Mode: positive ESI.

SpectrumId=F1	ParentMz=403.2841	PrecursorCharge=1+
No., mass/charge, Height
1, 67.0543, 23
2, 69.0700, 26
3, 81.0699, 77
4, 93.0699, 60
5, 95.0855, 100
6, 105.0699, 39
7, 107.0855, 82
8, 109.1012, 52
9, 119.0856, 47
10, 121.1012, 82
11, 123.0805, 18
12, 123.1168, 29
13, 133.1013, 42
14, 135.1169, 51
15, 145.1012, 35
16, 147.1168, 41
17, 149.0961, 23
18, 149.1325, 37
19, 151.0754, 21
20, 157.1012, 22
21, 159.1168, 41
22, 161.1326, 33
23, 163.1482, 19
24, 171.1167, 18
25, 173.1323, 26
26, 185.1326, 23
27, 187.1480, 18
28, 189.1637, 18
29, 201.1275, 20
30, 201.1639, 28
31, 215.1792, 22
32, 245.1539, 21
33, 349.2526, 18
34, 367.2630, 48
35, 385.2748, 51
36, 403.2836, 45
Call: Tentatively terpestacin, CC1=CCC2(C)C(=O)C(O)=C(C(C)CO)C2CC=C(C)C(O)CCC(C)=CCC1 (C25H38O4, [M+H]+). Estimated probability 0.51. Elutes at 5.5 min.
Ranked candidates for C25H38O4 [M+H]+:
  terpestacin, CC1=CCC2(C)C(=O)C(O)=C(C(C)CO)C2CC=C(C)C(O)CCC(C)=CCC1 (51%)
  none of these (49%)
Peak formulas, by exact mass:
  67.0543 C5H7+
  69.0700 C5H9+
  81.0699 C6H9+
  93.0699 C7H9+
  95.0855 C7H11+
  105.0699 C8H9+
  107.0855 C8H11+
  109.1012 C8H13+
  119.0856 C9H11+
  121.1012 C9H13+
  123.0805 C8H11O+
  123.1168 C9H15+
  133.1013 C10H13+
  135.1169 C10H15+
  145.1012 C11H13+
  147.1168 C11H15+
  149.0961 C10H13O+
  149.1325 C11H17+
  151.0754 C9H11O2+
  157.1012 C12H13+
  159.1168 C12H15+
  161.1326 C12H17+
  163.1482 C12H19+
  171.1167 C13H15+
  173.1323 C13H17+
  185.1326 C14H17+
  187.1480 C14H19+
  189.1637 C14H21+
  201.1275 C14H17O+
  201.1639 C15H21+
  215.1792 C16H23+
  245.1539 C16H21O2+
  349.2526 C25H33O+ (loss of 3 H2O)
  367.2630 C25H35O2+ (loss of 2 H2O)
  385.2748 C25H37O3+ (loss of H2O)
  403.2836 precursor

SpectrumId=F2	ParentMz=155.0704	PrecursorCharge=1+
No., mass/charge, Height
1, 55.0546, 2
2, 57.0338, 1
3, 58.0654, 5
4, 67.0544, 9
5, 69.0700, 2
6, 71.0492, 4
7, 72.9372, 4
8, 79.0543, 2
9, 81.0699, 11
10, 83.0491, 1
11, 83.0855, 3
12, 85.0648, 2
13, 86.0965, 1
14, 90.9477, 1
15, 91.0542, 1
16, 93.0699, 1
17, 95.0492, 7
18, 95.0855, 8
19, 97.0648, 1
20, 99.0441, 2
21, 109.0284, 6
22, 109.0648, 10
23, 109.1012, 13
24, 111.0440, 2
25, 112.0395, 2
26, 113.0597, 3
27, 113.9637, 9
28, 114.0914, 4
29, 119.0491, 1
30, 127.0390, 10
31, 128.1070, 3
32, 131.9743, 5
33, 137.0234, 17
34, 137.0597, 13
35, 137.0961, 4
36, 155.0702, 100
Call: Likely formula C8H10O3 ([M+H]+, ion C8H11O3+). Estimated probability 0.74. Elutes at 5.3 min.
Peak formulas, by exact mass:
  55.0546 C4H7+
  57.0338 C3H5O+ (loss of C5H6O2)
  67.0544 C5H7+ (loss of C3H4O3)
  69.0700 C5H9+ (loss of C3H2O3)
  71.0492 C4H7O+ (loss of C4H4O2)
  79.0543 C6H7+ (loss of C2H4O3)
  81.0699 C6H9+ (loss of C2H2O3)
  83.0491 C5H7O+ (loss of C3H4O2)
  83.0855 C6H11+ (loss of C2O3)
  85.0648 C5H9O+ (loss of C3H2O2)
  91.0542 C7H7+ (loss of CH2O2 + H2O)
  93.0699 C7H9+ (loss of CH2O3)
  95.0492 C6H7O+ (loss of C2H4O2)
  97.0648 C6H9O+ (loss of C2H2O2)
  99.0441 C5H7O2+ (loss of C3H4O)
  109.0284 C6H5O2+ (loss of C2H6O)
  109.0648 C7H9O+ (loss of CH2O2)
  111.0440 C6H7O2+ (loss of C2H4O)
  113.0597 C6H9O2+ (loss of C2H2O)
  119.0491 C8H7O+ (loss of 2 H2O)
  127.0390 C6H7O3+ (loss of C2H4)
  137.0597 C8H9O2+ (loss of H2O)
  155.0702 precursor

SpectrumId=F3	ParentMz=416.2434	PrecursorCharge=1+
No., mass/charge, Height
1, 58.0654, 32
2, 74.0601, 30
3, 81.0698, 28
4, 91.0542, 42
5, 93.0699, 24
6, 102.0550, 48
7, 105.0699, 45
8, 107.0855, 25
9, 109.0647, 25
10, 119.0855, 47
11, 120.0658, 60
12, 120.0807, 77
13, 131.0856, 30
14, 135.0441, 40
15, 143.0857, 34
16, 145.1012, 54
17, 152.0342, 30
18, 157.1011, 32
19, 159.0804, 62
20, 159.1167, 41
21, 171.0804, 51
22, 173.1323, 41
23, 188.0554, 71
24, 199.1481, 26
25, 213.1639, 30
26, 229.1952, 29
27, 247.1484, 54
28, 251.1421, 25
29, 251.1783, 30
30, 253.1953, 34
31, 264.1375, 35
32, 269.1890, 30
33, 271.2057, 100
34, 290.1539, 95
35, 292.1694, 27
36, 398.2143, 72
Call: Likely formula C24H33NO5 ([M+H]+, ion C24H34NO5+). This scan alone may not settle the call. Estimated probability 0.76. Elutes at 5.4 min.
Peak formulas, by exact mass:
  58.0654 C3H8N+
  74.0601 C3H8NO+
  81.0698 C6H9+
  91.0542 C7H7+
  93.0699 C7H9+
  102.0550 C4H8NO2+
  105.0699 C8H9+
  107.0855 C8H11+
  109.0647 C7H9O+
  119.0855 C9H11+
  120.0658 C4H10NO3+
  120.0807 C8H10N+
  131.0856 C10H11+
  135.0441 C8H7O2+
  143.0857 C11H11+
  145.1012 C11H13+
  152.0342 C7H6NO3+
  157.1011 C12H13+
  159.0804 C11H11O+
  159.1167 C12H15+
  171.0804 C12H11O+
  173.1323 C13H17+
  188.0554 C7H10NO5+
  199.1481 C15H19+
  213.1639 C16H21+
  229.1952 C17H25+
  253.1953 C19H25+
  271.2057 C19H27O+

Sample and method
Sample origin: Alternaria
MS platform: Q Exactive
Extract: ethyl acetate
Method: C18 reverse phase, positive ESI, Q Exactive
Material: fungal culture extract
Time: 3 weeks
Title: Chemical and Genetic Fungal Diversity
Accession: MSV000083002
